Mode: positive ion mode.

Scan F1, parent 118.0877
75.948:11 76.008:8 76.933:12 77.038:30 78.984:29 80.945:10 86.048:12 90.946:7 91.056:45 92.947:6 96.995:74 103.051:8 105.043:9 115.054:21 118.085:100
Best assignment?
Unknown. Retention time: 6.1 min.

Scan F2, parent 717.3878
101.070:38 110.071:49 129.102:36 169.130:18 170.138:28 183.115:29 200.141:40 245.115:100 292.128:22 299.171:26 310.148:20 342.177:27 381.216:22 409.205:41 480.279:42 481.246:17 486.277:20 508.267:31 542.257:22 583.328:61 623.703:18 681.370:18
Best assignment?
Low-mass fragments fit 110.071 C5H8N3+, 101.070 C4H9N2O+. Often a marker: 110.071 (histidine immonium); isomers are possible. Retention time: 3.6 min.

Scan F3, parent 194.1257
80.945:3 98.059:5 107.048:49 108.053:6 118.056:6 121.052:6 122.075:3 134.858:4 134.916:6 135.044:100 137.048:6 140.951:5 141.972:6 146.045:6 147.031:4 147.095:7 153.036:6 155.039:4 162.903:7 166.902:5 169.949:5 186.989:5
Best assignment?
Best ion formula, uncertain: C12H17O2+. What was isolated is the M+1 isotope of that ion. Retention time: 3.8 min.

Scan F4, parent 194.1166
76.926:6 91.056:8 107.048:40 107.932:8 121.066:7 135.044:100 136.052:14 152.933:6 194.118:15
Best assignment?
Composition C11H16NO2+; not identified further. A better scan would help confirm this. Retention time: 4.3 min.
Annotated peaks: 135.044 C8H7O2+ (loss of C3H9N); 136.052 C8H8O2+•; 194.118 precursor

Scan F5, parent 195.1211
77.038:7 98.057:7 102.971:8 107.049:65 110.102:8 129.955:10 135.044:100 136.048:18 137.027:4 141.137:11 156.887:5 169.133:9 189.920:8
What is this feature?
Composition C11H16NO2+; not identified further. What was isolated is the M+1 isotope of that ion. Retention time: 5.4 min.

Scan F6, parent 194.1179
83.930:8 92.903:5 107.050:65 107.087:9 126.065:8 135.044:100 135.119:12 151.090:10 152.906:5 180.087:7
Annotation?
Best ion formula, uncertain: C11H16NO2+. Retention time: 6.0 min.
Annotated peaks: 107.050 C7H7O+ (loss of C4H9NO); 135.044 C8H7O2+ (loss of C3H9N)

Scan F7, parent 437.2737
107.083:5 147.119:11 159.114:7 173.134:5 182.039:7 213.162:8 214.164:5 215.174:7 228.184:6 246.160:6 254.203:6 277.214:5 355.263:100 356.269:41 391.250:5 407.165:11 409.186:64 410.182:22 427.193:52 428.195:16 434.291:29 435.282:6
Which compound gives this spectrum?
Best ion formula, uncertain: C25H41O4S+. A better scan would help confirm this. Some main peaks are unassigned, so the spectrum may be mixed. Retention time: 4.9 min.

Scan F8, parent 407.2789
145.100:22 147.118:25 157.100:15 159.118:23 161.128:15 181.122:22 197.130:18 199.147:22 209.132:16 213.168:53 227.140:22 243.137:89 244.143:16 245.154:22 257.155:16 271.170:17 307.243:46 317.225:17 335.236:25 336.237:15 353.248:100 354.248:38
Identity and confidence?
Composition C24H39O5+; not identified further. A better scan would help confirm this. Retention time: 4.4 min.

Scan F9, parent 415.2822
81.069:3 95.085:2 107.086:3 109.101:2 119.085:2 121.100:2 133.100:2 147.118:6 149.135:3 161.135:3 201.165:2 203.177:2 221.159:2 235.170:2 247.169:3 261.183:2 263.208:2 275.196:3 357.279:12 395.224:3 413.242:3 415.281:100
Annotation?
Tentatively Deoxycholic acid, CC(CCC(=O)O)C1CCC2C3CCC4CC(O)CCC4(C)C3CC(O)C12C or a related isomer (C24H40O4, [M+Na]+). Class: Steroids and steroid derivatives. Retention time: 5.9 min.
Chance of each structure for C24H40O4 [M+Na]+: Deoxycholic acid, CC(CCC(=O)O)C1CCC2C3CCC4CC(O)CCC4(C)C3CC(O)C12C (26%); CC(CCC(=O)O)C1CCC2C1C(C)CC1C2C(O)CC2CC(O)CCC21C (9%); 1beta,3alpha-Dihydroxy-5beta-cholan-24-oic Acid, CC(CCC(=O)O)C1CCC2C3CCC4CC(O)CC(O)C4(C)C3CCC12C (5%); ChenoDeoxyCholic acid, CC(CCC(=O)O)C1CCC2C3C(O)CC4CC(O)CCC4(C)C3CCC12C (4%); something else (56%)
Annotated peaks: 95.085 C7H11+; 107.086 C8H11+; 109.101 C8H13+; 119.085 C9H11+; 133.100 C10H13+; 147.118 C11H15+; 201.165 C15H21+; 235.170 C15H23O2+; 247.169 C16H23O2+; 261.183 C15H26NaO2+; 357.279 C24H37O2+ (loss of H3NaO2); 415.281 precursor

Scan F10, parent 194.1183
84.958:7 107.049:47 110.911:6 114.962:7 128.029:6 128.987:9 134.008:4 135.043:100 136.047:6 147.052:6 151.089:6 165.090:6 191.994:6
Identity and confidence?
Composition C11H16NO2+; not identified further. A better scan would help confirm this. Retention time: 3.8 min.
Annotated peaks: 107.049 C7H7O+ (loss of C4H9NO); 135.043 C8H7O2+ (loss of C3H9N)

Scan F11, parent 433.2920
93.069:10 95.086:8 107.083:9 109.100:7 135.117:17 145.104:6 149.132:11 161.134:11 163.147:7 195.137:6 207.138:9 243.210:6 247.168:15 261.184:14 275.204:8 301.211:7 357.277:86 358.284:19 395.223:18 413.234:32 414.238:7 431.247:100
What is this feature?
Composition C24H42NaO5+; not identified further. This ion alone may not settle the call. Retention time: 6.0 min.

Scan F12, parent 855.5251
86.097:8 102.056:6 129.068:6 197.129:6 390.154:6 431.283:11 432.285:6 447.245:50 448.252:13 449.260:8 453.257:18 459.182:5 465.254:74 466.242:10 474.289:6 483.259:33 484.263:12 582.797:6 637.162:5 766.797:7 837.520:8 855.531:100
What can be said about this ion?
Low-mass fragments fit 102.056 C4H8NO2+, 86.097 C5H12N+. Retention time: 4.9 min.

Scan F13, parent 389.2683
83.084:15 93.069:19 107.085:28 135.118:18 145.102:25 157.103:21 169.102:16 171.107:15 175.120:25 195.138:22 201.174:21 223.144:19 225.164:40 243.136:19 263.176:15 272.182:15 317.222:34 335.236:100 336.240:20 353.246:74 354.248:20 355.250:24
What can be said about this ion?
Ion C24H37O4+, likely [M+H]+ of C24H36O4; structure open. Retention time: 4.4 min.

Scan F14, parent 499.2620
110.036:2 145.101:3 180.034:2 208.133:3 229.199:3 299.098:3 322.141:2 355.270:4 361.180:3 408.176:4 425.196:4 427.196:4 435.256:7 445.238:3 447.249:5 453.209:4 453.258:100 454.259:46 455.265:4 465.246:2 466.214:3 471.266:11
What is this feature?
Precursor loses CO to 471.266, CH2O2 to 453.258. Retention time: 4.9 min.

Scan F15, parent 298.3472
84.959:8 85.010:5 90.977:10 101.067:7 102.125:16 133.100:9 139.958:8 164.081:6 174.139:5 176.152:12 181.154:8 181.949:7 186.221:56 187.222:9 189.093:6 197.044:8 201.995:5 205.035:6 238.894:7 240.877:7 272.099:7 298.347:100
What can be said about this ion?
Best ion formula, uncertain: C20H44N+. Retention time: 5.8 min.

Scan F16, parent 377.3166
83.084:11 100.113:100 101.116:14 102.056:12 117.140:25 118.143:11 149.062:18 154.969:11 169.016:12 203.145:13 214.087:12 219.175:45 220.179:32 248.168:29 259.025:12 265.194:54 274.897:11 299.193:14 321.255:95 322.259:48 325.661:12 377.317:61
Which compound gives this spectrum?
Best ion formula, uncertain: C23H41N2O2+. A better scan would help confirm this. Retention time: 4.1 min.

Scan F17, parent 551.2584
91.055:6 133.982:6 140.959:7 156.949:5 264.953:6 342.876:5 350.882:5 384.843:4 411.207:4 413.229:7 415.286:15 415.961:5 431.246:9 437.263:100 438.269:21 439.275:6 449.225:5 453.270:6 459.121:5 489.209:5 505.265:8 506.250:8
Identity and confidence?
Best ion formula, uncertain: C30H40NaO8+. A better scan would help confirm this. Retention time: 6.0 min.

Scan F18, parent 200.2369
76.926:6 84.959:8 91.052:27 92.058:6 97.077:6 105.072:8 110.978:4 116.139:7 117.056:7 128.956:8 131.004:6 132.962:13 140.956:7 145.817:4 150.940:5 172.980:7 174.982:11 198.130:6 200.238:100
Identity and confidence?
Composition C13H30N+; not identified further. A better scan would help confirm this. Retention time: 3.8 min.

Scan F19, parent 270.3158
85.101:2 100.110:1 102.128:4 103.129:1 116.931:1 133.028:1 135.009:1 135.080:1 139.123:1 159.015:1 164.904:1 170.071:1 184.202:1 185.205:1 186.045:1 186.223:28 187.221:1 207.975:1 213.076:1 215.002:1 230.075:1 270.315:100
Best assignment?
Composition C18H40N+; not identified further. A better scan would help confirm this. Retention time: 5.4 min.

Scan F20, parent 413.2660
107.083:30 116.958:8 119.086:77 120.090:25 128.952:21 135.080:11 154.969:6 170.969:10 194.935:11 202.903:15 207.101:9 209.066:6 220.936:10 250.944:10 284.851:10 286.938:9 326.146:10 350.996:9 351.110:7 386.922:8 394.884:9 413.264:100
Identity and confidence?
Best ion formula, uncertain: C24H38NaO4+. A better scan would help confirm this. Retention time: 5.5 min.

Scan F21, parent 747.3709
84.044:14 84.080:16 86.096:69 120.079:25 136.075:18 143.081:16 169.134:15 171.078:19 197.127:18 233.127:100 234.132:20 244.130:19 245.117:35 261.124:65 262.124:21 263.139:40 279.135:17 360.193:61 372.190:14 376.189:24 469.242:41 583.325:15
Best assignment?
Ion C39H51N6O9+, likely [M+H]+ of C39H50N6O9; structure open. A better scan would help confirm this. Retention time: 3.5 min.
Annotated peaks: 84.044 C4H6NO+; 84.080 C5H10N+; 86.096 C5H12N+; 136.075 C8H10NO+; 143.081 C6H11N2O2+; 169.134 C9H17N2O+; 171.078 C10H9N3+•; 197.127 C8H15N5O+•; 233.127 C13H17N2O2+; 244.130 C10H18N3O4+; 245.117 C15H17O3+; 261.124 C14H17N2O3+; 262.124 C18H16NO+; 263.139 C14H19N2O3+; 360.193 C19H26N3O4+

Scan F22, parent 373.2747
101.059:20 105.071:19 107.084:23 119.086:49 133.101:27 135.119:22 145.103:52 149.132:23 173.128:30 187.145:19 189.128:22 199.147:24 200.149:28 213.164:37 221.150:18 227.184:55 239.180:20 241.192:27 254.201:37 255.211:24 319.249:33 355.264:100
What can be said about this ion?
Precursor loses H2O to 355.264. Low-mass fragments fit 149.132 C11H17+, 133.101 C10H13+, 119.086 C9H11+. Retention time: 4.8 min.

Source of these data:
Species: Gardnerella vaginalis
Acquired on: maXis
Material: bacterial culture
Medium: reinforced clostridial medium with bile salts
Time: 72 h anaerobic incubation
Method: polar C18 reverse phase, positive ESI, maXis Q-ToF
Strain: Gardnerella vaginalis UPII 315_A
Extract: methanol
Study: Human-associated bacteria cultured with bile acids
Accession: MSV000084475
